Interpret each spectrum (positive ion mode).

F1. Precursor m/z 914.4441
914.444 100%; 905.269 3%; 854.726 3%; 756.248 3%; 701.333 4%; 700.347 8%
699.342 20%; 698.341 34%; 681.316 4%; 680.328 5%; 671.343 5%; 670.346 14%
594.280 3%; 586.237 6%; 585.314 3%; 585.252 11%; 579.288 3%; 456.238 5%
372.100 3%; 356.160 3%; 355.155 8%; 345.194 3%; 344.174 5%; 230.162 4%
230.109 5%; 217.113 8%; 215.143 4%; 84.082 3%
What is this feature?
Small ions: 84.082 C5H10N+. tR 2.8 min.

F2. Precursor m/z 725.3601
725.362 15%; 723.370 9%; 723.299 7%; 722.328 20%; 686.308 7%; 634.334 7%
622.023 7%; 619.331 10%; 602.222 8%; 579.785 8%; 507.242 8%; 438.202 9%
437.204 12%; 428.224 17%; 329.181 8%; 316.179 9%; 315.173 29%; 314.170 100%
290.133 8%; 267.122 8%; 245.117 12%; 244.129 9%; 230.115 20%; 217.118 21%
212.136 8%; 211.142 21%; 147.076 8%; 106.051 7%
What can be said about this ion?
Unassigned. tR 3.0 min.

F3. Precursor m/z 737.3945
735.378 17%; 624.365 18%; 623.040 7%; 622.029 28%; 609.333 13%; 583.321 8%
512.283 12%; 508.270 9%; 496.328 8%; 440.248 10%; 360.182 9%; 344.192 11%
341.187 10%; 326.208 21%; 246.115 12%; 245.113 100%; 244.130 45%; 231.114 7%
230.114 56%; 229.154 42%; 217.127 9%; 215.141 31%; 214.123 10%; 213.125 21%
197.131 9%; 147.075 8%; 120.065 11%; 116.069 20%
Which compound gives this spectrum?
Small ions: 147.075 C5H11N2O3+, 120.065 C4H10NO3+, 116.069 C5H10NO2+. tR 4.1 min.

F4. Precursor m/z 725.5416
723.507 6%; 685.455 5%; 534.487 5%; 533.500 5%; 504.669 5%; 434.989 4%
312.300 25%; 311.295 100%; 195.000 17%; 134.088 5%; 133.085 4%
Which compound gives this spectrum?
Likely CCCCCCCCCCCCCCCCCC(=O)OCCOCCOCCOCCOCCOCCOCCOCCOCCOCCO or a close isomer (C38H76O12, [M+H]+). Class: Fatty Acyls. (p = 0.75). tR 9.2 min.
Peak formulas, by exact mass: 311.295: C20H39O2+ | 133.085: C6H13O3+
Possible structures for C38H76O12 [M+H]+ (probability): CCCCCCCCCCCCCCCCCC(=O)OCCOCCOCCOCCOCCOCCOCCOCCOCCOCCO: 0.75 | something else: 0.25

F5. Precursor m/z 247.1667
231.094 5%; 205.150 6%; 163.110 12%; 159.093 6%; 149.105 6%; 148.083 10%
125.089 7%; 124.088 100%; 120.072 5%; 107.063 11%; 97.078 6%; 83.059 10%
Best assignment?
Possibly a dimer of the ion at 124.088. Candidate ion formulas, none certain: C16H23O2+, score 0.15; C11H23N2O4+, score 0.09. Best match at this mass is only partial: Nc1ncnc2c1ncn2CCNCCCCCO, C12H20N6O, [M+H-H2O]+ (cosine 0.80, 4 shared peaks). tR 13.3 min.

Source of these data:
MS platform: maXis
This injection: setting: bioreactor; time: 24 h
Project: Bile Acid Bioreactor Samples
Tags: Bile Acids
